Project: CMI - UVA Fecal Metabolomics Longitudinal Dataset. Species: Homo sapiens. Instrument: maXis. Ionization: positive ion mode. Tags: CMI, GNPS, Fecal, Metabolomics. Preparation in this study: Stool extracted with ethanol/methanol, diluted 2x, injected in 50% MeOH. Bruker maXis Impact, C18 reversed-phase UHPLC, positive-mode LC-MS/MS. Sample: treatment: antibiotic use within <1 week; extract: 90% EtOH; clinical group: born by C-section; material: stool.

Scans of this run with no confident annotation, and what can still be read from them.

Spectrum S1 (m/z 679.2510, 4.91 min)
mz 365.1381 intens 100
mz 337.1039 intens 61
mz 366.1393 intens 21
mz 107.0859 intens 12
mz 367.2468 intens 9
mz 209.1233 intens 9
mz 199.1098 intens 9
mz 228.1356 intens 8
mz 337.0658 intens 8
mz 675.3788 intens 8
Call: Ion formula probably C36H35N6O8+. This scan alone may not settle the call. Confidence 0.68.
Annotated peaks: 107.0859 C8H11+; 228.1356 C10H18N3O3+

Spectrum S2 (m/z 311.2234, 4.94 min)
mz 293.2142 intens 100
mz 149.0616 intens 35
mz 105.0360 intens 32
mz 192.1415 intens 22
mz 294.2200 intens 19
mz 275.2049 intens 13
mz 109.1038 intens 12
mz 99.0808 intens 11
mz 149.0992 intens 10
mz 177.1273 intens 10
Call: Ion C18H31O4+, likely [M+H]+ of C18H30O4; structure open.

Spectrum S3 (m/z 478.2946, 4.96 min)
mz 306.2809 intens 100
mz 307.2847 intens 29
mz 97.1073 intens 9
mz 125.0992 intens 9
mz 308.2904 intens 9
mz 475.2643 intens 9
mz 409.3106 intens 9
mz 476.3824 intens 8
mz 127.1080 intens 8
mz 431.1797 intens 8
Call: Ion C23H45NO7P+, likely [M+H]+ of C23H44NO7P; structure open. Likely class: Glycerophospholipids. Confidence 0.84.
Annotated peaks: 306.2809 C20H36NO+
Ranked candidates: GP-NAE 18:2, CCCCCC=CCC=CCCCCCCCC(=O)NCCOP(=O)(O)OCC(O)CO as [M+H]+ (0.38); CCC=CCC=CCC=CCCCCCCCC(=O)OCC(O)COP(=O)(O)OCC as [M+NH4]+ (0.08); CCCCCC=CCC=CCCCCCCCC(=O)C(CN)OP(=O)(O)OCC(O)CO as [M+H]+ (0.08); something else (0.46)

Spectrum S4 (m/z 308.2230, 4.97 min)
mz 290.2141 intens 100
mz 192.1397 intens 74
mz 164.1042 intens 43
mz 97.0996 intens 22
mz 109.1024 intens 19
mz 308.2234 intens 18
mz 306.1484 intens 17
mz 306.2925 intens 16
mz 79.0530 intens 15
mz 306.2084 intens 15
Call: Ion formula probably C18H30NO3+.

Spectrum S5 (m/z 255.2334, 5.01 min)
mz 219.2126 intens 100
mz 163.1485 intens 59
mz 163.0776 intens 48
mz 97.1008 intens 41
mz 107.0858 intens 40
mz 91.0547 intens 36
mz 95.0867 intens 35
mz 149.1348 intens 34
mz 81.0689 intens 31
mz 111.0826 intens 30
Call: The ion is C16H31O2+. Some main peaks are unassigned, so the spectrum may be mixed.

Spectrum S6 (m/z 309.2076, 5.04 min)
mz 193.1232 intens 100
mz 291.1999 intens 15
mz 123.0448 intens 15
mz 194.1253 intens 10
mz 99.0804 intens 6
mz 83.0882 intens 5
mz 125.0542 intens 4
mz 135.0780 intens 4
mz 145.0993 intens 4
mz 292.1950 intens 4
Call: Ion C18H29O4+, likely [M+H]+ of C18H28O4; structure open. This scan alone may not settle the call. Confidence 0.79.
Annotated peaks: 99.0804 C6H11O+; 123.0448 C7H7O2+; 193.1232 C12H17O2+

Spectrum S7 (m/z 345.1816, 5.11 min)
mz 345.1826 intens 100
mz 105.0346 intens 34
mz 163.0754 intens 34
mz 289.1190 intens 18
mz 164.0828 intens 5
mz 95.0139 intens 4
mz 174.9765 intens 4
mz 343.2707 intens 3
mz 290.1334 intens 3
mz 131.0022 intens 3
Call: Ion C19H25N2O4+, likely [M+H]+ of C19H24N2O4; structure open. Confidence 0.80.
Annotated peaks: 95.0139 C5H3O2+; 105.0346 C7H5O+; 163.0754 C10H11O2+; 164.0828 C10H12O2+•; 289.1190 C15H17N2O4+ (C4H8 lost); 345.1826 C19H25N2O4+ precursor

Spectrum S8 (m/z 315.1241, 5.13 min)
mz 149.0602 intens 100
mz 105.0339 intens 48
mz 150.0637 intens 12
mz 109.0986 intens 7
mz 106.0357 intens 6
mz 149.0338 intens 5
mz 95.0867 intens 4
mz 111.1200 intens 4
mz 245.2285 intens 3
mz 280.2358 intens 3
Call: Likely Diethylene glycol dibenzoate, O=C(OCCOCCOC(=O)c1ccccc1)c1ccccc1 (C18H18O5, [M+H]+). This scan alone may not settle the call. Confidence 0.87.
Annotated peaks: 95.0867 C7H11+; 105.0339 C7H5O+ benzoyl; 149.0602 C9H9O2+ (*CCOC(=O)c1ccccc1)
Ranked candidates for C18H18O5 [M+H]+: Diethylene glycol dibenzoate, O=C(OCCOCCOC(=O)c1ccccc1)c1ccccc1 (0.87); something else (0.13)

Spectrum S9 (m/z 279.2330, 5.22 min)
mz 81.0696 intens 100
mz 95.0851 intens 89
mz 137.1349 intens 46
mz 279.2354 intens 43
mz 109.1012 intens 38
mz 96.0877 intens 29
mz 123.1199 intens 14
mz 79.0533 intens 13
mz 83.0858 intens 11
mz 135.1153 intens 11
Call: The ion is C18H31O2+. This scan alone may not settle the call. Confidence 0.98.
Annotated peaks: 81.0696 C6H9+; 83.0858 C6H11+; 95.0851 C7H11+; 109.1012 C8H13+; 279.2354 C18H31O2+ precursor

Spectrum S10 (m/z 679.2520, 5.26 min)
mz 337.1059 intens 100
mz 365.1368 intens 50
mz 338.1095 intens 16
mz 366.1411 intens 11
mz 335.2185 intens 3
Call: Ion formula probably C36H35N6O8+. This scan alone may not settle the call. Confidence 0.71.

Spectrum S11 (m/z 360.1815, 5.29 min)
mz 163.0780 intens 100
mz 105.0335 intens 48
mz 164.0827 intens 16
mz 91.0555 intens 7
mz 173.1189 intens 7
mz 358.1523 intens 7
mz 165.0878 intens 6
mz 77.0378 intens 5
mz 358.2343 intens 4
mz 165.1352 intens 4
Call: The ion is C20H26NO5+. Another ion of the same compound would help confirm this. Some main peaks are unassigned, so the spectrum may be mixed.

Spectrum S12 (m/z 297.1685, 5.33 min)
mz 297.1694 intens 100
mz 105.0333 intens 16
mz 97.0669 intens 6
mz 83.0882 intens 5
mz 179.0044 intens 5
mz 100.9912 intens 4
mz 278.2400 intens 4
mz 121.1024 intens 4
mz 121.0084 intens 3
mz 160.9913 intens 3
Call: Ion formula probably C14H26NaO5+.

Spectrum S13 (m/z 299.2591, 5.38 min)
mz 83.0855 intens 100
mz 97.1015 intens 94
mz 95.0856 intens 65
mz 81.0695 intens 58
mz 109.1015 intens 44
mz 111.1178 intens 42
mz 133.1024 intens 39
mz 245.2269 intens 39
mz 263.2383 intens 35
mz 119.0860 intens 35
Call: Ion C18H35O3+, likely [M+H]+ of C18H34O3; structure open. Confidence 0.79.
Annotated peaks: 81.0695 C6H9+; 83.0855 C6H11+; 95.0856 C7H11+; 97.1015 C7H13+; 109.1015 C8H13+; 111.1178 C8H15+; 119.0860 C9H11+; 133.1024 C10H13+; 245.2269 C18H29+ (3 H2O lost); 263.2383 C18H31O+ (2 H2O lost)
Ranked candidates for C18H34O3 [M+H]+: FA 18:1+1O, CCCCCCCCC1OC1CCCCCCCC(=O)O (0.15); 10-Oxooctadecanoic acid, CCCCCCCCC(=O)CCCCCCCCC(=O)O (0.05); 12-Oxooctadecanoic acid, CCCCCCC(=O)CCCCCCCCCCC(=O)O (0.04); something else (0.76)

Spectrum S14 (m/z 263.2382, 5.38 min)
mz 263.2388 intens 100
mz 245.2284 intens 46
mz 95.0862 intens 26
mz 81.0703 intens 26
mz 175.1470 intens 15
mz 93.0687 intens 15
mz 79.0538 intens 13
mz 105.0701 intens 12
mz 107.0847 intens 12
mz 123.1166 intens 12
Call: Ion C18H31O+, likely [M+H-H2O]+ of C18H32O2; structure open. Likely class: Fatty Acyls. Confidence 0.78.
Annotated peaks: 79.0538 C6H7+; 81.0703 C6H9+; 95.0862 C7H11+; 105.0701 C8H9+; 123.1166 C9H15+; 245.2284 C18H29+ (H2O lost); 263.2388 C18H31O+ precursor

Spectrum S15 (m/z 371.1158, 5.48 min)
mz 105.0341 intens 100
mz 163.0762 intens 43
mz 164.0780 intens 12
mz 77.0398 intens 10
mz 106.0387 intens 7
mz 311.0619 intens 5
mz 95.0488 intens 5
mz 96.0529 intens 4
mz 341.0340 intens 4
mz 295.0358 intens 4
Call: Ion formula probably C20H19O7+. This scan alone may not settle the call. Confidence 0.54.
Annotated peaks: 95.0488 C6H7O+; 105.0341 C7H5O+; 163.0762 C10H11O2+
